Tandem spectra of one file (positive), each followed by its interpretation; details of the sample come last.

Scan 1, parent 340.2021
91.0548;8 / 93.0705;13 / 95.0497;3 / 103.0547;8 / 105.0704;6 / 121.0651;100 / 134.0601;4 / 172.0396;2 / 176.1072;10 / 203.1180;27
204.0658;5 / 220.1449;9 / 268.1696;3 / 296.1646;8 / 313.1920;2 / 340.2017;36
Formula candidates: C20H26N3O2+ (93% of fragment height). The first would be C20H25N3O2 as [M+H]+. If C20H26N3O2+: fragments: 296.1646 C19H22NO2+, 220.1449 C12H18N3O+, 203.1180 C12H15N2O+, 176.1072 C11H14NO+, 121.0651 C8H9O+, 105.0704 C8H9+, 103.0547 C8H7+, 93.0705 C7H9+, 91.0548 C7H7+. CE 27.5.

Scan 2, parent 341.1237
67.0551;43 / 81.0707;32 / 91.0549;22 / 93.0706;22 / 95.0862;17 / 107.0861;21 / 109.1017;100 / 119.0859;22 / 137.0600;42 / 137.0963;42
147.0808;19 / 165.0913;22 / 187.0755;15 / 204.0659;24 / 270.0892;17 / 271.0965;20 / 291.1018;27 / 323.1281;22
Losses from the precursor: C6H8O6 to 165.0913. By mass alone: 137.0963 C9H13O+, 119.0859 C9H11+, 109.1017 C8H13+, 107.0861 C8H11+, 95.0862 C7H11+, 93.0706 C7H9+, 91.0549 C7H7+, 81.0707 C6H9+. CE 27.5.

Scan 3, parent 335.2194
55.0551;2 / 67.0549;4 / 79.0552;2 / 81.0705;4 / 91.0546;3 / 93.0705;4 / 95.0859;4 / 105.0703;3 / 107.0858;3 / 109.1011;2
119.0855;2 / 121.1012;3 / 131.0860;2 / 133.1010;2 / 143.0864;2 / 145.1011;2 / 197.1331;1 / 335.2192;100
By mass alone: 131.0860 C10H11+, 121.1012 C9H13+, 119.0855 C9H11+, 109.1011 C8H13+, 107.0858 C8H11+, 105.0703 C8H9+, 95.0859 C7H11+, 93.0705 C7H9+, 91.0546 C7H7+, 81.0705 C6H9+, 67.0549 C5H7+. CE 27.5.

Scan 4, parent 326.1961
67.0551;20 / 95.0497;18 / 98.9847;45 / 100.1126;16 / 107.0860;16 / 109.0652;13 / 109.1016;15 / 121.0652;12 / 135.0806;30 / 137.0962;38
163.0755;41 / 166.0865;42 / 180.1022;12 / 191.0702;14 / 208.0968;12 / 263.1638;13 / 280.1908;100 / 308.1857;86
Ion C17H28NO5+, likely [M+H]+ of C17H27NO5; structure open. CE 27.5.
Assigned peaks: 308.1857: C17H26NO4+ (loss of H2O); 280.1908: C16H26NO3+ (loss of CH2O2); 208.0968: C11H14NO3+; 180.1022: C10H14NO2+; 166.0865: C9H12NO2+; 163.0755: C10H11O2+; 137.0962: C9H13O+; 135.0806: C9H11O+; 121.0652: C8H9O+; 109.1016: C8H13+; 109.0652: C7H9O+; 107.0860: C8H11+; 100.1126: C6H14N+; 95.0497: C6H7O+; 67.0551: C5H7+

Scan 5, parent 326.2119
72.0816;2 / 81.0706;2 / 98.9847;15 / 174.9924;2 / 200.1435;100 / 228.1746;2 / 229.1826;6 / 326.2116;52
Tentative composition C21H28NO2+. CE 27.5.
Assigned peaks: 326.2116: precursor; 200.1435: C14H18N+

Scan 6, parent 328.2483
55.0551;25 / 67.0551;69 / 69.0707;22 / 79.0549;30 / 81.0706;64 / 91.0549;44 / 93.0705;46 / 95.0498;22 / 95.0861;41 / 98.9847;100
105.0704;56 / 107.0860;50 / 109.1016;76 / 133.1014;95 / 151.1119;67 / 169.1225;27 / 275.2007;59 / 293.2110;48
Ion C18H34NO4+, likely [M+NH4]+ of C18H30O4; structure open. CE 27.5.
Assigned peaks: 275.2007: C18H27O2+ (loss of 2 H2O + NH3); 169.1225: C10H17O2+; 151.1119: C10H15O+; 133.1014: C10H13+; 109.1016: C8H13+; 107.0860: C8H11+; 105.0704: C8H9+; 95.0861: C7H11+; 95.0498: C6H7O+; 93.0705: C7H9+; 91.0549: C7H7+; 81.0706: C6H9+; 79.0549: C6H7+; 69.0707: C5H9+; 67.0551: C5H7+; 55.0551: C4H7+

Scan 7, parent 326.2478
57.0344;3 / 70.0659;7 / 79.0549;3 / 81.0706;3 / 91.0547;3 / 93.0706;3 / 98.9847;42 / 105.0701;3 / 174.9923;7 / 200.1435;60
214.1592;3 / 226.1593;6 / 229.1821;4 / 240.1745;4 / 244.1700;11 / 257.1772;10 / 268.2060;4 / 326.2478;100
Tentative composition C22H32NO+. CE 27.5.
Assigned peaks: 326.2478: precursor; 268.2060: C19H26N+ (loss of C3H6O); 244.1700: C16H22NO+ (loss of C6H10); 240.1745: C17H22N+ (loss of C5H10O); 226.1593: C16H20N+; 214.1592: C15H20N+; 200.1435: C14H18N+; 105.0701: C8H9+; 93.0706: C7H9+; 91.0547: C7H7+; 81.0706: C6H9+; 79.0549: C6H7+; 70.0659: C4H8N+; 57.0344: C3H5O+

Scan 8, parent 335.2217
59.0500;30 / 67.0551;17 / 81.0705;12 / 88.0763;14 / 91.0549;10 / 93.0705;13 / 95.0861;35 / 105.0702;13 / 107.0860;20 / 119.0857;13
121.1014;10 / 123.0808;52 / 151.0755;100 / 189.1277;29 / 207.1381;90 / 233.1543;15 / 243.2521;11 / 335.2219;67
Ion C20H31O4+, likely [M+H]+ of C20H30O4; structure open. CE 27.5.
Assigned peaks: 335.2219: precursor; 233.1543: C15H21O2+; 207.1381: C13H19O2+; 189.1277: C13H17O+; 151.0755: C9H11O2+; 123.0808: C8H11O+; 121.1014: C9H13+; 119.0857: C9H11+; 107.0860: C8H11+; 105.0702: C8H9+; 95.0861: C7H11+; 93.0705: C7H9+; 91.0549: C7H7+; 81.0705: C6H9+; 67.0551: C5H7+; 59.0500: C3H7O+

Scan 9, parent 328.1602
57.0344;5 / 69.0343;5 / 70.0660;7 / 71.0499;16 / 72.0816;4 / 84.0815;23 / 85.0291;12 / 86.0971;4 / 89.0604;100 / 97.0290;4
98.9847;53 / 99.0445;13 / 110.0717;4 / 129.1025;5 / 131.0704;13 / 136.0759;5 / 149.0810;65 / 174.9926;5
By mass alone: 131.0704 C6H11O3+, 99.0445 C5H7O2+, 89.0604 C4H9O2+, 85.0291 C4H5O2+, 84.0815 C5H10N+. CE 27.5.

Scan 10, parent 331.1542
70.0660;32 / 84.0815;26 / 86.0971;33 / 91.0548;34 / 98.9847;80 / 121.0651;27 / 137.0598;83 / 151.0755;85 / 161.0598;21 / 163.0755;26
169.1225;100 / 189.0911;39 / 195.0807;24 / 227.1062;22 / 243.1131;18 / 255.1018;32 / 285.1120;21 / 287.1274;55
Losses from the precursor: C2H6O to 285.1120. By mass alone: 169.1225 C10H17O2+, 121.0651 C8H9O+, 91.0548 C7H7+, 86.0971 C5H12N+, 84.0815 C5H10N+. CE 27.5.

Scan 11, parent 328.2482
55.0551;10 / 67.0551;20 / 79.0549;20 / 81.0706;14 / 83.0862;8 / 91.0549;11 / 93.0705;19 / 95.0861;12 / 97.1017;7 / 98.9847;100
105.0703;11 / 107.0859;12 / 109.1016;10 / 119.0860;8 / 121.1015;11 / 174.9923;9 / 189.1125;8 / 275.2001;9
Ion C18H34NO4+, likely [M+NH4]+ of C18H30O4; structure open. CE 27.5.
Assigned peaks: 189.1125: C9H17O4+; 121.1015: C9H13+; 119.0860: C9H11+; 109.1016: C8H13+; 107.0859: C8H11+; 105.0703: C8H9+; 97.1017: C7H13+; 95.0861: C7H11+; 93.0705: C7H9+; 91.0549: C7H7+; 83.0862: C6H11+; 81.0706: C6H9+; 79.0549: C6H7+; 67.0551: C5H7+; 55.0551: C4H7+

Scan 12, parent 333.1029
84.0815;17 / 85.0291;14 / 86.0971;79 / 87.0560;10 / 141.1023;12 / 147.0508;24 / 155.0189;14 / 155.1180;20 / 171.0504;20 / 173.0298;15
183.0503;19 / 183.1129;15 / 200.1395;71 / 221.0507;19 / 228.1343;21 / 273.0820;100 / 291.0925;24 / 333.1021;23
Losses from the precursor: C2H2O to 291.0925, C2H4O2 to 273.0820, C6H10O5 to 171.0504. By mass alone: 141.1023 C7H13N2O+, 87.0560 C3H7N2O+, 86.0971 C5H12N+, 85.0291 C4H5O2+, 84.0815 C5H10N+. CE 27.5.

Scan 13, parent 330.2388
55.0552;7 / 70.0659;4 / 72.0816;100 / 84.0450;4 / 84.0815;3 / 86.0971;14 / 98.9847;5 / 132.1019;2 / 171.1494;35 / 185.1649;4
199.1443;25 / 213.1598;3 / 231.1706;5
Ion C16H32N3O4+, likely [M+H]+ of C16H31N3O4; structure open. CE 27.5.
Structure candidates for C16H31N3O4 [M+H]+, most likely first: Val-Val-Leu, CC(C)CC(NC(=O)C(NC(=O)C(N)C(C)C)C(C)C)C(=O)O 29%; Val-Val-Ile, CCC(C)C(NC(=O)C(NC(=O)C(N)C(C)C)C(C)C)C(=O)O 18%; something else 53%
Assigned peaks: 231.1706: C11H23N2O3+ (loss of C5H9NO); 199.1443: C10H19N2O2+; 185.1649: C10H21N2O+; 171.1494: C9H19N2O+; 86.0971: C5H12N+; 84.0450: C4H6NO+; 72.0816: C4H10N+; 55.0552: C4H7+

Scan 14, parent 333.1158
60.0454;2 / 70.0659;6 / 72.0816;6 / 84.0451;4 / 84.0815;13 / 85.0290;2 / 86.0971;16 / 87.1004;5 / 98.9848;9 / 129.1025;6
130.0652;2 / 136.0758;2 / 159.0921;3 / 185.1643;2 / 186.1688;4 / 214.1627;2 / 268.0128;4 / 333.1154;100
By mass alone: 136.0758 C8H10NO+, 130.0652 C9H8N+, 129.1025 C6H13N2O+, 86.0971 C5H12N+, 85.0290 C4H5O2+, 84.0815 C5H10N+, 84.0451 C4H6NO+. CE 27.5.

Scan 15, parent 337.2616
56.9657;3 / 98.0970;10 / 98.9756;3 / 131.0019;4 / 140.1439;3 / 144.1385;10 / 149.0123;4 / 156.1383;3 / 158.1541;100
By mass alone: 158.1541 C9H20NO+, 144.1385 C8H18NO+, 98.0970 C6H12N+. CE 27.5.

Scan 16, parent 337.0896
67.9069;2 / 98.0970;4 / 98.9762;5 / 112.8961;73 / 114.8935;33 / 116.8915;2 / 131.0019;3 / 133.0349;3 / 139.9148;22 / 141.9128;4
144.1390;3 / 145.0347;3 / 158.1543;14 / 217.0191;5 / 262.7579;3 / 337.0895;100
By mass alone: 98.0970 C6H12N+. CE 27.5.

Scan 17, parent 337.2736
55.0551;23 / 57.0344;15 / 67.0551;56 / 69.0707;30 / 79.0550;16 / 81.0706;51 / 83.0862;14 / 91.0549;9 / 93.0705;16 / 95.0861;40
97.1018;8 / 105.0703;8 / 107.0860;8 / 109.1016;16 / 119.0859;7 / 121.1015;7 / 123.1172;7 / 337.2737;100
Probably MG 18:2, C21H38O4, as [M+H-H2O]+. CE 27.5.
Assigned peaks: 337.2737: precursor; 123.1172: C9H15+; 121.1015: C9H13+; 119.0859: C9H11+; 109.1016: C8H13+; 107.0860: C8H11+; 105.0703: C8H9+; 97.1018: C7H13+; 95.0861: C7H11+; 93.0705: C7H9+; 91.0549: C7H7+; 83.0862: C6H11+; 81.0706: C6H9+; 79.0550: C6H7+; 69.0707: C5H9+; 67.0551: C5H7+; 57.0344: C3H5O+; 55.0551: C4H7+

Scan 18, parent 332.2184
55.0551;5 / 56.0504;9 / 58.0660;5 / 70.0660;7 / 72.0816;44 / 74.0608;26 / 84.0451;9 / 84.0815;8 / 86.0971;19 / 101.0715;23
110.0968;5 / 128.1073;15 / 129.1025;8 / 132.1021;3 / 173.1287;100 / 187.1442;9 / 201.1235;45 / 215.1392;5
Ion C15H30N3O5+, likely [M+H]+ of C15H29N3O5; structure open. CE 27.5.
Structure candidates for C15H29N3O5 [M+H]+, most likely first: Thr-Val-Leu, CC(C)CC(NC(=O)C(NC(=O)C(N)C(C)O)C(C)C)C(=O)O 20%; Thr-Val-Ile, CCC(C)C(NC(=O)C(NC(=O)C(N)C(C)O)C(C)C)C(=O)O 14%; something else 66%
Assigned peaks: 215.1392: C10H19N2O3+; 201.1235: C9H17N2O3+; 187.1442: C9H19N2O2+; 173.1287: C8H17N2O2+; 129.1025: C6H13N2O+; 128.1073: C7H14NO+; 110.0968: C7H12N+; 101.0715: C4H9N2O+; 86.0971: C5H12N+; 84.0815: C5H10N+; 84.0451: C4H6NO+; 74.0608: C3H8NO+; 72.0816: C4H10N+; 70.0660: C4H8N+; 58.0660: C3H8N+; 56.0504: C3H6N+; 55.0551: C4H7+

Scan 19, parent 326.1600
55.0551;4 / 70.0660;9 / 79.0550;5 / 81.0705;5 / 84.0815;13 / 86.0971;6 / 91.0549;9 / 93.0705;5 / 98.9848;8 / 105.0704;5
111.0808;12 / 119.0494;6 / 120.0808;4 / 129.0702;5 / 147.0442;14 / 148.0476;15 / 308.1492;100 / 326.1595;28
Ion C16H24NO6+, likely [M+H]+ of C16H23NO6; structure open. CE 27.5.

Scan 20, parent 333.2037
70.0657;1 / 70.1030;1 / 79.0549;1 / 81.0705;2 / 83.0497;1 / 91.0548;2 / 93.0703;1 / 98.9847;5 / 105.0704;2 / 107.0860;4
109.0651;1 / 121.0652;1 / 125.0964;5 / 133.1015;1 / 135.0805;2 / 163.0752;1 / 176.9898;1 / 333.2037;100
By mass alone: 135.0805 C9H11O+, 133.1015 C10H13+, 125.0964 C8H13O+, 121.0652 C8H9O+, 109.0651 C7H9O+, 107.0860 C8H11+, 105.0704 C8H9+, 93.0703 C7H9+, 91.0548 C7H7+, 83.0497 C5H7O+, 81.0705 C6H9+, 79.0549 C6H7+, 70.0657 C4H8N+. CE 27.5.

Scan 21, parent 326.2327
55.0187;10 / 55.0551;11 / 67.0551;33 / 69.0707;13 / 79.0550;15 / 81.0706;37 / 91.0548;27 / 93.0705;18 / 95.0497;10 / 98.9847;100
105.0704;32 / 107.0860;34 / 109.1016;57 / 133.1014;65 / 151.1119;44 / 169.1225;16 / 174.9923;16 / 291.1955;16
Ion C18H32NO4+, likely [M+NH4]+ of C18H28O4; structure open. CE 27.5.
Assigned peaks: 291.1955: C18H27O3+ (loss of H2O + NH3); 169.1225: C10H17O2+; 151.1119: C10H15O+; 133.1014: C10H13+; 109.1016: C8H13+; 107.0860: C8H11+; 105.0704: C8H9+; 95.0497: C6H7O+; 93.0705: C7H9+; 91.0548: C7H7+; 81.0706: C6H9+; 79.0550: C6H7+; 69.0707: C5H9+; 67.0551: C5H7+; 55.0551: C4H7+; 55.0187: C3H3O+

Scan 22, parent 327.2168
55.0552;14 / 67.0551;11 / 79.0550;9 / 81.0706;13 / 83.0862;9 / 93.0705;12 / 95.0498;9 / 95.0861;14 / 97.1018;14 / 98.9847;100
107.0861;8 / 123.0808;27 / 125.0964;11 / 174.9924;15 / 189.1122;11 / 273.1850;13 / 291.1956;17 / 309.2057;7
Ion C18H31O5+, likely [M+H]+ of C18H30O5; structure open. CE 27.5.
Assigned peaks: 291.1956: C18H27O3+ (loss of 2 H2O); 273.1850: C18H25O2+ (loss of 3 H2O); 189.1122: C9H17O4+; 125.0964: C8H13O+; 123.0808: C8H11O+; 107.0861: C8H11+; 97.1018: C7H13+; 95.0861: C7H11+; 95.0498: C6H7O+; 93.0705: C7H9+; 83.0862: C6H11+; 81.0706: C6H9+; 79.0550: C6H7+; 67.0551: C5H7+; 55.0552: C4H7+

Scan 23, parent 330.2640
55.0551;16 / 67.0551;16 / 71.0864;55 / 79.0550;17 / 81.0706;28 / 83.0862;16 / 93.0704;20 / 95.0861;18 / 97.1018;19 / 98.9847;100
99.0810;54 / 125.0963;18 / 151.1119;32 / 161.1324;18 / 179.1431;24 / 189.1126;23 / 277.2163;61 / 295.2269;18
Ion C18H36NO4+, likely [M+NH4]+ of C18H32O4; structure open. CE 27.5.
Assigned peaks: 295.2269: C18H31O3+ (loss of H2O + NH3); 277.2163: C18H29O2+ (loss of 2 H2O + NH3); 189.1126: C9H17O4+; 179.1431: C12H19O+; 161.1324: C12H17+; 151.1119: C10H15O+; 125.0963: C8H13O+; 99.0810: C6H11O+; 97.1018: C7H13+; 95.0861: C7H11+; 93.0704: C7H9+; 83.0862: C6H11+; 81.0706: C6H9+; 79.0550: C6H7+; 71.0864: C5H11+; 67.0551: C5H7+; 55.0551: C4H7+

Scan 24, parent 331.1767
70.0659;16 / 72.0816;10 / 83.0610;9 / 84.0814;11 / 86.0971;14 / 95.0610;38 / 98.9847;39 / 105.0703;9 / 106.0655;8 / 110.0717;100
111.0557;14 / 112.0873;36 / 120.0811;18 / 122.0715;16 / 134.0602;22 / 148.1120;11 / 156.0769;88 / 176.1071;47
Formula candidates: C17H23N4O3+ (79% of fragment height). The first would be C17H22N4O3 as [M+H]+. If C17H23N4O3+: assigned ions: 176.1071 C11H14NO+, 156.0769 C6H10N3O2+, 148.1120 C10H14N+, 134.0602 C8H8NO+, 122.0715 C6H8N3+, 120.0811 C8H10N+, 112.0873 C5H10N3+, 111.0557 C5H7N2O+, 110.0717 C5H8N3+, 106.0655 C7H8N+, 105.0703 C8H9+, 95.0610 C5H7N2+, 86.0971 C5H12N+, 84.0814 C5H10N+, 83.0610 C4H7N2+, 72.0816 C4H10N+, 70.0659 C4H8N+. CE 27.5.

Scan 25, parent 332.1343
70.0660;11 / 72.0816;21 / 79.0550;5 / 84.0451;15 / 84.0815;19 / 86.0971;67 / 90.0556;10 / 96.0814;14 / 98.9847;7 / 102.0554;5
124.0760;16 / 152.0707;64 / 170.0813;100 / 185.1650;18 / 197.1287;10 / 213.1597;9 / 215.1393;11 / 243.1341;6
Ion C14H22NO8+, likely [M+H]+ of C14H21NO8; structure open. CE 27.5.
Structure candidates for C14H21NO8 [M+H]+, most likely first: Pyridoxine + O-Hex, Cc1ncc(COC2OC(CO)C(O)C(O)C2O)c(CO)c1O 22%; O=C1NC(=O)C2C(OC3OC(CO)C(O)C(O)C3O)CCCC12 5%; something else 73%
Assigned peaks: 170.0813: C8H12NO3+; 152.0707: C8H10NO2+; 124.0760: C7H10NO+; 102.0554: C4H8NO2+; 96.0814: C6H10N+; 90.0556: C3H8NO2+; 86.0971: C5H12N+; 84.0815: C5H10N+; 84.0451: C4H6NO+; 79.0550: C6H7+; 72.0816: C4H10N+; 70.0660: C4H8N+

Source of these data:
Species named by the depositors: Sedum alfredii
Acquired on: Q Exactive
Study: Reference metabolome of Sedum alfredii, several tissues, redundant spectra removed
